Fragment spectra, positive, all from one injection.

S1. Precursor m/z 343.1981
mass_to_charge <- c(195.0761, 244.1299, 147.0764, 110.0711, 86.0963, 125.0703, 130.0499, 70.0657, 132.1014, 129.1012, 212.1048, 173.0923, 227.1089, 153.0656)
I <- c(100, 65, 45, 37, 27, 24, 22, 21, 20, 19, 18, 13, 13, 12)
ion <- c("C9H11N2O3+ (C6H16N2O2 lost)", NA, "C5H11N2O3+ (C10H16N2O2 lost)", "C5H8N3+", "C5H12N+", "C6H9N2O+", "C5H8NO3+", "C4H8N+", "C6H14NO2+", "C6H13N2O+", NA, "C7H13N2O3+ (C8H14N2O2 lost)", NA, "C7H9N2O2+ (C8H18N2O3 lost)")
Annotation?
Tentatively Val-Pro-Gln, CC(C)C(N)C(=O)N1CCCC1C(=O)NC(CCC(N)=O)C(=O)O or a related isomer (C15H26N4O5, [M+H]+). Observed at 22 s.
Possible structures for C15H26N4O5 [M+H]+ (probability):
- Val-Pro-Gln, CC(C)C(N)C(=O)N1CCCC1C(=O)NC(CCC(N)=O)C(=O)O (0.50)
- not listed (0.50)

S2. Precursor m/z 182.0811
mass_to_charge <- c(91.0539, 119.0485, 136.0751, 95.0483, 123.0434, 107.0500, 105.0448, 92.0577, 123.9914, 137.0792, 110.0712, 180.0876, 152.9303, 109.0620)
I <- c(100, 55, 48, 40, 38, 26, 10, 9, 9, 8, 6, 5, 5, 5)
ion <- c("C7H7+ benzyl/tropylium", "C8H7O+ (CH5NO2 lost)", "C8H10NO+ tyrosine immonium", "C6H7O+ (piece *c1ccc(O)cc1)", "C7H7O2+ (C2H5NO lost)", "C7H7O+ hydroxybenzyl", NA, NA, NA, NA, NA, NA, NA, NA)
Annotation?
[M+H]+ of C9H11NO3, probably Tyrosine, NC(Cc1ccc(O)cc1)C(=O)O. Likely class: Carboxylic acids and derivatives. Observed at 24 s.
Possible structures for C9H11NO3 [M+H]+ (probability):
- Tyrosine, NC(Cc1ccc(O)cc1)C(=O)O (0.87)
- not listed (0.13)

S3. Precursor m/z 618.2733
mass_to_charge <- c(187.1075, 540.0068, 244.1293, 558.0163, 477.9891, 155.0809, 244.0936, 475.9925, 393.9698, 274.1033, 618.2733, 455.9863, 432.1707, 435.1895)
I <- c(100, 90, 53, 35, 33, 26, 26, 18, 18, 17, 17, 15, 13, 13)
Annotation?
Not annotated. Observed at 28 s.

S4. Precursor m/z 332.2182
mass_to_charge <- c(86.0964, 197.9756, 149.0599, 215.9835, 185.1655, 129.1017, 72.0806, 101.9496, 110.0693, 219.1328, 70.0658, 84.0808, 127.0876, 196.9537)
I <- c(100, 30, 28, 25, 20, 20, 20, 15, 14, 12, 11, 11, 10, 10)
ion <- c("C5H12N+", NA, "C9H9O2+ (C6H21N3O3 lost)", NA, "C10H21N2O+ (C5H9NO4 lost)", "C6H13N2O+", "C4H10N+", NA, NA, "C9H19N2O4+ (C6H11NO lost)", "C4H8N+", "C5H10N+", NA, NA)
Identity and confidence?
Best ion formula, uncertain: C15H30N3O5+. Observed at 52 s.
Possible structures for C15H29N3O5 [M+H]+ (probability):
- Leu-Val-Thr, CC(C)CC(N)C(=O)NC(C(=O)NC(C(=O)O)C(C)O)C(C)C (0.07)
- Leu-Ser-Ile, CCC(C)C(NC(=O)C(CO)NC(=O)C(N)CC(C)C)C(=O)O (0.07)
- Ile-Ser-Ile, CCC(C)C(N)C(=O)NC(CO)C(=O)NC(C(=O)O)C(C)CC (0.06)
- Leu-Thr-Val, CC(C)CC(N)C(=O)NC(C(=O)NC(C(=O)O)C(C)C)C(C)O (0.05)
- not listed (0.75)

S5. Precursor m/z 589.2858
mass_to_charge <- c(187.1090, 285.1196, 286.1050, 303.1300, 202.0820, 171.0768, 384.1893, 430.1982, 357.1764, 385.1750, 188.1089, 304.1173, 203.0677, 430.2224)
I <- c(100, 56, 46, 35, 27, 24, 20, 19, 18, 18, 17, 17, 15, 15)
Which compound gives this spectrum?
Unknown. Observed at 61 s.

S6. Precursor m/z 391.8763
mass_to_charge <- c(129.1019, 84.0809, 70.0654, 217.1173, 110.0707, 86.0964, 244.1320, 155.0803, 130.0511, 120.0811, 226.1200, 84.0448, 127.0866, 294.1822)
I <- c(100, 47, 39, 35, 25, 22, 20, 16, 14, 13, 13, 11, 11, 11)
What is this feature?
Low-mass fragments fit 129.1019 C6H13N2O+, 127.0866 C6H11N2O+, 120.0811 C8H10N+, 110.0707 C5H8N3+, 86.0964 C5H12N+, 84.0809 C5H10N+, 84.0448 C4H6NO+, 70.0654 C4H8N+. Observed at 127 s.

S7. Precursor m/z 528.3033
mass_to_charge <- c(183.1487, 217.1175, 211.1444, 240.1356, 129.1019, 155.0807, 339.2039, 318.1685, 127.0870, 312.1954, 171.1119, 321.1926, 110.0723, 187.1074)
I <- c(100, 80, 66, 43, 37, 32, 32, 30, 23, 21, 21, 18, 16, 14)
ion <- c("C10H19N2O+", "C9H17N2O4+", "C11H19N2O2+", NA, "C6H13N2O+", "C7H11N2O2+", "C18H29NO5+•", NA, "C6H11N2O+", NA, "C8H15N2O2+", "C16H25N4O3+", NA, "C8H15N2O3+")
Best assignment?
Best ion formula, uncertain: C24H42N5O8+. Observed at 127 s.

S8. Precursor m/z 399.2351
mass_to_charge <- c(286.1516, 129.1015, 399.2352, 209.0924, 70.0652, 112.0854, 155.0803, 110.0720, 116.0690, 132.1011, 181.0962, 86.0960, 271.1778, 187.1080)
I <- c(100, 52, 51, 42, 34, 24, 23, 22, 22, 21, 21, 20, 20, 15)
ion <- c(NA, "C6H13N2O+", "C17H31N6O5+ precursor", "C10H13N2O3+ (C7H18N4O2 lost)", "C4H8N+", NA, "C5H9N5O+•", "C5H8N3+", NA, "C6H14NO2+", "C9H13N2O2+", "C5H12N+", NA, "C8H15N2O3+")
Identity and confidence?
C17H31N6O5+; most likely C17H30N6O5 as [M+H]+. No structure assigned. Observed at 134 s.

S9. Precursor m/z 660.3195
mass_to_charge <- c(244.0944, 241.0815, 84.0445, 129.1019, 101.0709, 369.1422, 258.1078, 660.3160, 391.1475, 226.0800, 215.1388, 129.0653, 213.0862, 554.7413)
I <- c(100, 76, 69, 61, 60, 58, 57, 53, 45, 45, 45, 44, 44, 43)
ion <- c("C10H10N7O+", "C10H13N2O5+", "C4H6NO+", "C6H13N2O+", "C4H9N2O+", "C17H23NO8+•", "C10H16N3O5+", "C27H46N7O12+ precursor", NA, NA, "C10H19N2O3+", "C5H9N2O2+", "C9H13N2O4+", NA)
Best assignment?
Best ion formula, uncertain: C27H46N7O12+. This scan alone may not settle the call. Observed at 136 s.

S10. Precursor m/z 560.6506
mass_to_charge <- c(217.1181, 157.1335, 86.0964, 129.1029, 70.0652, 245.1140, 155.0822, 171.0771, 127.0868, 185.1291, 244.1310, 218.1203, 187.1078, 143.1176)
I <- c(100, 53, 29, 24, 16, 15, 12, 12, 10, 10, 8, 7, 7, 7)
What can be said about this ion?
Low-mass fragments fit 157.1335 C8H17N2O+, 143.1176 C7H15N2O+, 127.0868 C6H11N2O+, 86.0964 C5H12N+, 70.0652 C4H8N+. Observed at 142 s.

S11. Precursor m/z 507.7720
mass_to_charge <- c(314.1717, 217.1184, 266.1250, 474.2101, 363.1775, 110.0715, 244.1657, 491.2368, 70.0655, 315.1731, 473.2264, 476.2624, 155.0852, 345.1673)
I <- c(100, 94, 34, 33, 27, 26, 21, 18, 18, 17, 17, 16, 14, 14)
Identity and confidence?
Low-mass fragments fit 155.0852 C12H11+, 70.0655 C4H8N+. Observed at 149 s.

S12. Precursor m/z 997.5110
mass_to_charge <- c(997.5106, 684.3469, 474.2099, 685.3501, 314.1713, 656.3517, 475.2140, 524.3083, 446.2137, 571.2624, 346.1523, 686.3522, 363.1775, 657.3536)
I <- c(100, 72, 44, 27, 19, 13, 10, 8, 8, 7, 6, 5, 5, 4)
ion <- c("C46H69N12O13+ precursor", NA, NA, NA, NA, NA, NA, NA, NA, NA, "C17H16N9+", NA, NA, NA)
What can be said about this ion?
C46H69N12O13+; most likely C46H68N12O13 as [M+H]+. No structure assigned. Observed at 160 s.
Possible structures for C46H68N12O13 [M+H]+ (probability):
- CC(C)CC(NC(=O)C1CCCN1C(=O)C(CCC(N)=O)NC(=O)C(Cc1cnc[nH]1)NC(=O)C1CCCN1C(=O)C1CCC(=O)N1)C(=O)N1CCCC1C(=O)N1CCCC1C(=O)NC(C(=O)O)C(C)O (in silico) (0.08)
- CCC(C)C(NC(=O)C1CCCN1C(=O)C(CCC(N)=O)NC(=O)C(Cc1cnc[nH]1)NC(=O)C1CCCN1C(=O)C1CCC(=O)N1)C(=O)N1CCCC1C(=O)N1CCCC1C(=O)NC(C(=O)O)C(C)O (in silico) (0.03)
- not listed (0.89)

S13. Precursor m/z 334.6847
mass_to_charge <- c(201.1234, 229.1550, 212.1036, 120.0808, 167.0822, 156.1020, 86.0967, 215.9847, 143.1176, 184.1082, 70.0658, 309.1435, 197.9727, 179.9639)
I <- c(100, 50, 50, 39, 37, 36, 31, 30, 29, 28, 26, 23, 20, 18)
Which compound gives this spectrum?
Low-mass fragments fit 120.0808 C8H10N+, 86.0967 C5H12N+, 70.0658 C4H8N+. Observed at 177 s.

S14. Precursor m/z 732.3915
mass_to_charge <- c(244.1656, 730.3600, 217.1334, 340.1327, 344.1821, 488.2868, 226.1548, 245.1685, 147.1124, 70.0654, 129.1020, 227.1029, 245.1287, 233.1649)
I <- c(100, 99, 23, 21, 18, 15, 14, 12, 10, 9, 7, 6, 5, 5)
ion <- c("C11H22N3O3+", NA, "C13H17N2O+", NA, NA, NA, "C11H20N3O2+", NA, "C6H15N2O2+", "C4H8N+", "C6H13N2O+", NA, NA, "C14H21N2O+")
Identity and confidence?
Tentatively CC(C)CC(NC(=O)C(NC(=O)C1CCCN1C(=O)C(N)CCC(=O)O)C(C)C)C(=O)NCC(=O)N1CCCC1C(=O)NC(C(=O)O)C(C)C or a related isomer (C33H55N7O10, [M+Na]+). Likely class: Polypeptides. Another ion of the same compound would help confirm this. Observed at 179 s.

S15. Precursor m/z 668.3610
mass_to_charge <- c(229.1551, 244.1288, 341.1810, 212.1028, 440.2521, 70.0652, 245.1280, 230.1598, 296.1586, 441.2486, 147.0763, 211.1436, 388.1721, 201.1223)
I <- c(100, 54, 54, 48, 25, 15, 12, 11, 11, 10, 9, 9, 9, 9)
ion <- c("C11H21N2O3+", "C10H18N3O4+", NA, "C9H14N3O3+", NA, "C4H8N+", "C14H17N2O2+", NA, NA, NA, "C5H11N2O3+", "C11H19N2O2+", NA, "C9H17N2O3+")
Annotation?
C30H50N7O10+; most likely C30H49N7O10 as [M+H]+. No structure assigned. Observed at 179 s.

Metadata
Organism or sample type: Bifidobacterium longum subsp. infantis
MS platform: impact HD
This injection: strain: ATCC 15697; treatment: reference chemical compound mix; material: bacterial culture; medium: diluted BHI; setting: anaerobic; time: 48 h; extract: methanol-water (1:1)
Dataset: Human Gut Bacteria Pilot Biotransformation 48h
